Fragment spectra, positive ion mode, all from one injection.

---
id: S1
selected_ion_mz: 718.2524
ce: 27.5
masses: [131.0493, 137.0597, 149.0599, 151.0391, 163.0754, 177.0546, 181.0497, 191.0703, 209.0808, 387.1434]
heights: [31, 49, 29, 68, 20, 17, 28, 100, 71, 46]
Formula candidates: C29H45NNaO18+, score 0.60. Top candidate: [M+Na]+ of C29H45NO18. If C29H45NNaO18+: fragments: 209.0808 C11H13O4+, 191.0703 C11H11O3+, 181.0497 C9H9O4+, 177.0546 C10H9O3+, 163.0754 C10H11O2+, 151.0391 C8H7O3+, 149.0599 C9H9O2+, 137.0597 C8H9O2+, 131.0493 C9H7O+. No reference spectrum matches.

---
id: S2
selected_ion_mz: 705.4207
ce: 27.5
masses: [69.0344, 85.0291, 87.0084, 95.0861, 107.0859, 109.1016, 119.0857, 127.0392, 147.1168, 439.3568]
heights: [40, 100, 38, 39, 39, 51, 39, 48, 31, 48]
assignment: ["C4H5O+", "C4H5O2+", "C3H3O3+", "C7H11+", "C8H11+", "C8H13+", "C9H11+", "C6H7O3+", "C11H15+", "C30H47O2+"]
Likely formula C39H60O11 ([M+H]+, ion C39H61O11+). Estimated probability 0.73.

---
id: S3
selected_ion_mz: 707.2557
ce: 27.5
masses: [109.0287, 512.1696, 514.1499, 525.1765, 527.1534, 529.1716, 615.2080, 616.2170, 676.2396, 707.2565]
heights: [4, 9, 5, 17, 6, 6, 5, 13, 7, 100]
Small ions: 109.0287 C6H5O2+. Formula candidates: C35H39N4O12+, score 0.21. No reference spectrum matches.

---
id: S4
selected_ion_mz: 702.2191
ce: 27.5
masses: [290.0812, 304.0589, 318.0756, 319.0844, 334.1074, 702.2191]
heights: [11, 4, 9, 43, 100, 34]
assignment: ["C18H12NO3+", null, "C19H12NO4+", "C19H13NO4+•", "C20H16NO4+", "C37H36NO13+ (precursor)"]
Tentative composition C37H36NO13+. Estimated probability 0.61.

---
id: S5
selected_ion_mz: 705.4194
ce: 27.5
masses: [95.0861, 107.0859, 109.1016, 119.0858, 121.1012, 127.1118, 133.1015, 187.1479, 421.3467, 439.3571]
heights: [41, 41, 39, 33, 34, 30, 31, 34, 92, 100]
assignment: ["C7H11+", "C8H11+", "C8H13+", "C9H11+", "C9H13+", "C8H15O+", "C10H13+", "C14H19+", "C30H45O+", "C30H47O2+"]
Tentative composition C39H61O11+. Estimated probability 0.77.

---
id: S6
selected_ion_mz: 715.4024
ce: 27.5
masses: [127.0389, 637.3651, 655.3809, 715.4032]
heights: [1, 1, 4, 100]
assignment: ["C6H7O3+", null, "C36H56NaO9+ (C2H4O2 lost)", "C38H60NaO11+ (precursor)"]
Likely formula C38H60O11 ([M+Na]+, ion C38H60NaO11+). Estimated probability 0.72.
Structure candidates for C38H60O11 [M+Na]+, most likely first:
- 28% CC(=O)OC(C)(C)C1OC23OC1CC(C)C2C1(C)CCC24CC25CCC(OC2OC(CO)C(O)C(O)C2O)C(C)(C)C5CCC4C1(C)C3O
- 13% CC(=O)OC(C)(C)C=CC(=O)C(C)C1C(O)CC2(C)C3CC=C4C(CC(OC5OC(CO)C(O)C(O)C5O)C(O)C4(C)C)C3(C)CCC12C
- 59% not listed

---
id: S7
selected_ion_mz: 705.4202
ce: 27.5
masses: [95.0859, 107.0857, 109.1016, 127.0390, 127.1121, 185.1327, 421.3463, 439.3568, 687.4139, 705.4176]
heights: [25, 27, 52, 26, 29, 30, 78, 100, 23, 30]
assignment: ["C7H11+", "C8H11+", "C8H13+", "C6H7O3+", "C8H15O+", "C14H17+", "C30H45O+", "C30H47O2+", "C39H59O10+ (H2O lost)", "C39H61O11+ (precursor)"]
Tentative composition C39H61O11+. Estimated probability 0.77.

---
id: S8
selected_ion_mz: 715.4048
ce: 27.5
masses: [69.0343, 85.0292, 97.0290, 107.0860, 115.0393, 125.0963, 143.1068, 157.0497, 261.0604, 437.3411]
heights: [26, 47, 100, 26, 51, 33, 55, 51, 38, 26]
assignment: ["C4H5O+", "C4H5O2+", "C5H5O2+", "C8H11+", "C5H7O3+", "C8H13O+", "C8H15O2+", "C7H9O4+", "C10H13O8+", "C30H45O2+"]
Tentative composition C40H59O11+. Estimated probability 0.79.

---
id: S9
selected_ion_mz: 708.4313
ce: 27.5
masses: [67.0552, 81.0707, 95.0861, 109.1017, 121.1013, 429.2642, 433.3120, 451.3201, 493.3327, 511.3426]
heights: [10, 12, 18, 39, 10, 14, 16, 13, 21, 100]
assignment: ["C5H7+", "C6H9+", "C7H11+", "C8H13+", "C9H13+", "C26H37O5+", null, "C30H43O3+", null, "C32H47O5+"]
Tentative composition C38H62NO11+. Estimated probability 0.71.

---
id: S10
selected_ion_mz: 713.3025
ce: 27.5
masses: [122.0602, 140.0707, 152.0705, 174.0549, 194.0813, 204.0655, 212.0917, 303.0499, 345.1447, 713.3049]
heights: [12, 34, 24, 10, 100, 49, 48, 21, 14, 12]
Small ions: 152.0705 C8H10NO2+, 140.0707 C7H10NO2+, 122.0602 C7H8NO+. Formula candidates: C35H45N4O12+, score 0.10. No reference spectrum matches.

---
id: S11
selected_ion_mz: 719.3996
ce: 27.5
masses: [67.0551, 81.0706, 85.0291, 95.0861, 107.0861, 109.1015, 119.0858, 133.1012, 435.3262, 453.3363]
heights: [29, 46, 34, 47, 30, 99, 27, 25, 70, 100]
assignment: ["C5H7+", "C6H9+", "C4H5O2+", "C7H11+", "C8H11+", "C8H13+", "C9H11+", "C10H13+", "C30H43O2+", "C30H45O3+"]
Tentative composition C39H59O12+. Estimated probability 0.79.

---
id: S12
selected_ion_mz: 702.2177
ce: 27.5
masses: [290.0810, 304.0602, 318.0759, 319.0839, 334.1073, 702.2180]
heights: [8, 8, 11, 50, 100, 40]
assignment: ["C18H12NO3+", "C18H10NO4+", "C19H12NO4+", "C19H13NO4+•", "C20H16NO4+", "C37H36NO13+ (precursor)"]
Tentative composition C37H36NO13+. Estimated probability 0.61.

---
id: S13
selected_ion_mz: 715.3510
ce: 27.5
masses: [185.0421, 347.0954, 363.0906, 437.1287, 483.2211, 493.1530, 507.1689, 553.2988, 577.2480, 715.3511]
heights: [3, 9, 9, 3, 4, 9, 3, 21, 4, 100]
assignment: ["C6H10NaO5+", "C12H20NaO10+", "C12H20NaO11+", null, "C22H36NaO10+", "C18H30NaO14+", "C19H32NaO14+", "C27H46NaO10+", null, "C33H56NaO15+ (precursor)"]
Likely formula C33H56O15 ([M+Na]+, ion C33H56NaO15+). Estimated probability 0.80.

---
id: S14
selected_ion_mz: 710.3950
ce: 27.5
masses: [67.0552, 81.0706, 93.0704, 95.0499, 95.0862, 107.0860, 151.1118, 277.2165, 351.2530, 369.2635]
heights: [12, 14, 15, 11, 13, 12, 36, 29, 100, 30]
Formula candidates: C33H60NO15+, score 0.74. Top candidate: [M+NH4]+ of C33H56O15. If C33H60NO15+: assigned ions: 369.2635 C21H37O5+, 351.2530 C21H35O4+, 277.2165 C18H29O2+, 151.1118 C10H15O+, 107.0860 C8H11+, 95.0862 C7H11+, 95.0499 C6H7O+, 93.0704 C7H9+, 81.0706 C6H9+, 67.0552 C5H7+. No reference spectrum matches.

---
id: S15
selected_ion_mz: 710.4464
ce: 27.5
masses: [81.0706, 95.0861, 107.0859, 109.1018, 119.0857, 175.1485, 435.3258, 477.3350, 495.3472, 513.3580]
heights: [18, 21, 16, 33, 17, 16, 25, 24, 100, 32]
assignment: ["C6H9+", "C7H11+", "C8H11+", "C8H13+", "C9H11+", "C13H19+", null, null, null, "C32H49O5+"]
Likely formula C38H60O11 ([M+NH4]+, ion C38H64NO11+). Estimated probability 0.95.

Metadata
Organism listed for the study: Astragalus membranaceus
Instrument: Q Exactive
Data set: Reference metabolome of Astragalus membranaceus, several tissues, redundant spectra removed
